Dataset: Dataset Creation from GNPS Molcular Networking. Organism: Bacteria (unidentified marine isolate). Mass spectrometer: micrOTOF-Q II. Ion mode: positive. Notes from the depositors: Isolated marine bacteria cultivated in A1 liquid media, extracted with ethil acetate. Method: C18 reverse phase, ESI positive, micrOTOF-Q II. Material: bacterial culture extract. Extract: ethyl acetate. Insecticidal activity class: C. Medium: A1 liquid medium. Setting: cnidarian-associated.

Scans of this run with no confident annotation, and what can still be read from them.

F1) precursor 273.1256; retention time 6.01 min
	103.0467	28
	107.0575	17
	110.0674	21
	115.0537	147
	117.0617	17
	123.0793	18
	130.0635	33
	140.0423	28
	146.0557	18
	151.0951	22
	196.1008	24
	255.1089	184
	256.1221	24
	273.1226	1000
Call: Ion formula probably C15H17N2O3+. This scan alone may not settle the call.

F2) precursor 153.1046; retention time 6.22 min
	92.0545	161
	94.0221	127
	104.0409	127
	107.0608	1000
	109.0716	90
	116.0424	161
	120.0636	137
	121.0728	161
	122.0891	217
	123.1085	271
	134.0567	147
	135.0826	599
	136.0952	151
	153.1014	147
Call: Neutral losses: C2H6O to 107.0608.

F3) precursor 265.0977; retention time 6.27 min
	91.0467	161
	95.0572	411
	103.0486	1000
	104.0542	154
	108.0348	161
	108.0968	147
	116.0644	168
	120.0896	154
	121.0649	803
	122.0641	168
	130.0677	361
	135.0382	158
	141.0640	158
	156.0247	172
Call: Small ions: 121.0649 C8H9O+.

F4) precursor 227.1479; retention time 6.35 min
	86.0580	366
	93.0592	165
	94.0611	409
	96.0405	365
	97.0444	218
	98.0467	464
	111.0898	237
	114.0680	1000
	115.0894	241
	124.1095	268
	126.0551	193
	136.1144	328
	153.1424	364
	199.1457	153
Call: No annotation.

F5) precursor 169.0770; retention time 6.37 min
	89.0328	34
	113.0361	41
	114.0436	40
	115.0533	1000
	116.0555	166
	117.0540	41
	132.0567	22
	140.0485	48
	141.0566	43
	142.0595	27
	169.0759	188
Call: Ion C11H9N2+, likely [M+H]+ of C11H8N2; structure open. This scan alone may not settle the call. (p = 0.84).
Assigned peaks: 115.0533: C9H7+ loss of C2H2N2; 140.0485: C10H6N+ loss of CH3N; 169.0759: C11H9N2+ (precursor)

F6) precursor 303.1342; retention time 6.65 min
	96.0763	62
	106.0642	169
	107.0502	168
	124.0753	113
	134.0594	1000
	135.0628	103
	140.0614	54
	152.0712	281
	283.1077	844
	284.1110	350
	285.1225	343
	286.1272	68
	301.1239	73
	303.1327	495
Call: Neutral losses: H2O to 285.1225. Small ions: 106.0642 C7H8N+.

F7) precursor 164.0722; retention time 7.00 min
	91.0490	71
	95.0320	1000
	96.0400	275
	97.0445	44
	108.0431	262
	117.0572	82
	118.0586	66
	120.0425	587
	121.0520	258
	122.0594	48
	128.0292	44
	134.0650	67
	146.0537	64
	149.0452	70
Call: Ion C9H10NO2+, likely [M+H]+ of C9H9NO2; structure open. Much of the strong signal is not assigned to this ion.

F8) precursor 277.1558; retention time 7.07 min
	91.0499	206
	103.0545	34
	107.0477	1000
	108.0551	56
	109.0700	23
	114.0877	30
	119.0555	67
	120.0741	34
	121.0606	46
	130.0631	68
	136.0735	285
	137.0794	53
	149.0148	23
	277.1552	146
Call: [M+H]+ of C15H20N2O3; probably Cyclo(Tyr-Leu), CC(C)CC1NC(=O)C(Cc2ccc(O)cc2)NC1=O or a near isomer. Likely class: Carboxylic acids and derivatives. This scan alone may not settle the call. (p = 0.75).
Assigned peaks: 91.0499: C2H7N2O2+; 107.0477: C7H7O+; 121.0606: C3H9N2O3+; 277.1552: C15H21N2O3+ (precursor)
Candidates for C15H20N2O3 [M+H]+, with the chance of each: 0.75 Cyclo(Tyr-Leu), CC(C)CC1NC(=O)C(Cc2ccc(O)cc2)NC1=O; 0.12 CCC(C)C1NC(=O)C(Cc2ccc(O)cc2)NC1=O; 0.13 none of these

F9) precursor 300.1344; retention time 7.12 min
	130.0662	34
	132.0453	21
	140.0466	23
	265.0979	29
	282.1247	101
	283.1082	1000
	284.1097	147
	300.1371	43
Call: Ion C16H18N3O3+, likely [M+H]+ of C16H17N3O3; structure open. This scan alone may not settle the call. (p = 0.87).
Assigned peaks: 283.1082: C16H15N2O3+ loss of NH3
Candidates for C16H17N3O3 [M+H]+, with the chance of each: 0.39 O=C1C2CC3(O)c4ccccc4NC3N2C(=O)C2CCCN12; 0.61 none of these

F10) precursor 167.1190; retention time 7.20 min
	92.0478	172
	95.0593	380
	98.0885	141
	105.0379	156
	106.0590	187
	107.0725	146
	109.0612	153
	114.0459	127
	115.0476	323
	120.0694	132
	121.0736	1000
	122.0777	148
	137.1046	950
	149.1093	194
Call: Ion C9H15N2O+, likely [M+H]+ of C9H14N2O; structure open. Much of the strong signal is not assigned to this ion.

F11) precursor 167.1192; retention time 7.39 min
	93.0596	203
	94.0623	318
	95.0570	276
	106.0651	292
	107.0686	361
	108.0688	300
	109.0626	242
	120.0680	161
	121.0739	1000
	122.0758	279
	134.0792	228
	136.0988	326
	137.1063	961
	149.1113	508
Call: Ion C9H15N2O+, likely [M+H]+ of C9H14N2O; structure open. Much of the strong signal is not assigned to this ion.

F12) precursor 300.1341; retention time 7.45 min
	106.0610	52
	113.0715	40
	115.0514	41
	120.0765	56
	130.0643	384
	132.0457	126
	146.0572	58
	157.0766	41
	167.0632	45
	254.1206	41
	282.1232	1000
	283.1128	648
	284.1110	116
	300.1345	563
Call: Ion C16H18N3O3+, likely [M+H]+ of C16H17N3O3; structure open. This scan alone may not settle the call. (p = 0.80).
Assigned peaks: 120.0765: C3H10N3O2+; 130.0643: C9H8N+; 282.1232: C16H16N3O2+ loss of H2O; 300.1345: C16H18N3O3+ (precursor)
Candidates for C16H17N3O3 [M+H]+, with the chance of each: 0.18 O=C1C2CC3(O)c4ccccc4NC3N2C(=O)C2CCCN12; 0.05 O=C1NC(CC23OC2Nc2ccccc23)C(=O)N2CCCC12 (in silico); 0.03 CC12CCC(=O)N1C(Cc1c[nH]c3ccccc13)C(=O)N2O; 0.74 none of these

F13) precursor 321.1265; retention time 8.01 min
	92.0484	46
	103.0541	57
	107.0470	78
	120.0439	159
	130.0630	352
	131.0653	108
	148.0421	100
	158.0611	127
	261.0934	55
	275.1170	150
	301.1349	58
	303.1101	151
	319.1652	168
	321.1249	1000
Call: Small ions: 103.0541 C8H7+, 92.0484 C6H6N+.

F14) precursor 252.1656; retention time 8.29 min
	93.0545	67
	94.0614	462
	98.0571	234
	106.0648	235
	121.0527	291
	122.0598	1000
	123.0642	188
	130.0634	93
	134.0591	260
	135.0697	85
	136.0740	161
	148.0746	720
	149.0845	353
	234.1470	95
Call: No confident match or formula.

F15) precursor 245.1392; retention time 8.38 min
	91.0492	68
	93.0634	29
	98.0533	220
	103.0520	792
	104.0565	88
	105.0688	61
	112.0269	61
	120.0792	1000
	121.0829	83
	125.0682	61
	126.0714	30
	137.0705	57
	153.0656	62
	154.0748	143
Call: Neutral losses: C3H9NO2 to 154.0748.

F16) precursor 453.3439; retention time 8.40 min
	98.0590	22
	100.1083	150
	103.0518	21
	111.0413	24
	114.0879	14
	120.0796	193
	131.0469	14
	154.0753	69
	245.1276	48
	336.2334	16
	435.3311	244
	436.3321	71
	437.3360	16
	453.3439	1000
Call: Neutral losses: H2O to 435.3311. Small ions: 120.0796 C8H10N+. Often a marker: 120.0796 (phenylalanine immonium); isomers are possible.

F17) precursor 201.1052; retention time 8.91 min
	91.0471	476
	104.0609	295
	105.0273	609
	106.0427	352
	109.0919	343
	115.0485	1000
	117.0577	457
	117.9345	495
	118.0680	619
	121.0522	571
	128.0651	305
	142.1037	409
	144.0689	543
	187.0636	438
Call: No confident match or formula.

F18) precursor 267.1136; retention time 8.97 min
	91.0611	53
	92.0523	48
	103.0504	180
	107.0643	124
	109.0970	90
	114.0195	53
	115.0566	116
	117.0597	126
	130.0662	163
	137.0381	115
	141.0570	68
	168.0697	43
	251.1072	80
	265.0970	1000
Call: Ion C16H15N2O2+, likely [M+H]+ of C16H14N2O2; structure open.

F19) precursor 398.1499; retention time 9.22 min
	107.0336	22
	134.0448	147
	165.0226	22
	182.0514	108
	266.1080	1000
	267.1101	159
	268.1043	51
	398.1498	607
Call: [M+H]+ of C16H23N5O5S; best candidate, uncertain: 2-Methylthioribosyl-trans-zeatin, CSc1nc(NCC=C(C)CO)c2ncn(C3OC(CO)C(O)C3O)c2n1. (p = 0.67).
Assigned peaks: 266.1080: C13H18N2O2S+•; 398.1498: C16H24N5O5S+ (precursor)
Candidates for C16H23N5O5S [M+H]+, with the chance of each: 0.67 2-Methylthioribosyl-trans-zeatin, CSc1nc(NCC=C(C)CO)c2ncn(C3OC(CO)C(O)C3O)c2n1; 0.33 none of these

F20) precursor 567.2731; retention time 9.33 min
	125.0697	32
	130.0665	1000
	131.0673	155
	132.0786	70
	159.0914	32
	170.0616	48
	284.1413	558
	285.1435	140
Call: The ion is C32H35N6O4+.

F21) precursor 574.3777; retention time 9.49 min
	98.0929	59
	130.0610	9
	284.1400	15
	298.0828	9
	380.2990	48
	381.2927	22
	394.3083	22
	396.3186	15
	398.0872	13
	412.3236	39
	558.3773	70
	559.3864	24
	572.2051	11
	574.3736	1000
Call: Ion C33H52NO7+, likely [M+H]+ of C33H51NO7; structure open.

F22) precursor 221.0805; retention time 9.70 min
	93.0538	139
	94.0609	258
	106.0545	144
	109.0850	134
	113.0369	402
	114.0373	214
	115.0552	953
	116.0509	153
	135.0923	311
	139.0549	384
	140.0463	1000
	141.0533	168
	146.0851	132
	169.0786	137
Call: No annotation.

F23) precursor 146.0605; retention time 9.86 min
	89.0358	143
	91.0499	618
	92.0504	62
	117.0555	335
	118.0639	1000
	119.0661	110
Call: The ion is C9H8NO+. This scan alone may not settle the call. Much of the strong signal is not assigned to this ion.

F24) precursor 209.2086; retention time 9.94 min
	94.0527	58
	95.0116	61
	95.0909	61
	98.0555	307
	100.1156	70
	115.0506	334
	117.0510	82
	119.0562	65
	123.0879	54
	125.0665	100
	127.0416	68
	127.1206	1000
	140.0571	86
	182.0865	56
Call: Unassigned.

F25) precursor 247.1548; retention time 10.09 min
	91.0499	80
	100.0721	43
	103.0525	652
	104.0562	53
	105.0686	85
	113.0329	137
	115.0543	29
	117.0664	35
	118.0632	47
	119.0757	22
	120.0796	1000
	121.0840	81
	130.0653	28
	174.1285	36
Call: Small ions: 120.0796 C8H10N+. Often a marker: 120.0796 (phenylalanine immonium); isomers are possible.

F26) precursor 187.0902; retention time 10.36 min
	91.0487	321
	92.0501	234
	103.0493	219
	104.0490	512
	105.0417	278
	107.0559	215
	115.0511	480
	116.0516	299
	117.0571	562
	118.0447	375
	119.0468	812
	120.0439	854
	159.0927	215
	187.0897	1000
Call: Neutral losses: CO to 159.0927.

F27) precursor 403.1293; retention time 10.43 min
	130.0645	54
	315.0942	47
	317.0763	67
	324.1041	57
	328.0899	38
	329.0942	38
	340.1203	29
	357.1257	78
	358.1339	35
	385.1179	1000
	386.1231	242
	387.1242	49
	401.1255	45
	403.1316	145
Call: Small ions: 130.0645 C9H8N+. Candidate ion formulas, none certain: C21H21F2N2O2S+, score 0.19.

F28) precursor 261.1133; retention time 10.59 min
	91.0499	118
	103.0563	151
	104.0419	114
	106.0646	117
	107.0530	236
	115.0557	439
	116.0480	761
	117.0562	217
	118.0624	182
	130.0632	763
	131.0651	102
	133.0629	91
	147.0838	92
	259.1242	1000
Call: Small ions: 106.0646 C7H8N+.

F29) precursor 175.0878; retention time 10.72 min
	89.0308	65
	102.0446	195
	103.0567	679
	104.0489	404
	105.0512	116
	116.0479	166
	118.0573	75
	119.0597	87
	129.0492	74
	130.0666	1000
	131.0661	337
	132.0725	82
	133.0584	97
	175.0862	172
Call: Ion C10H11N2O+, likely [M+H]+ of C10H10N2O; structure open.
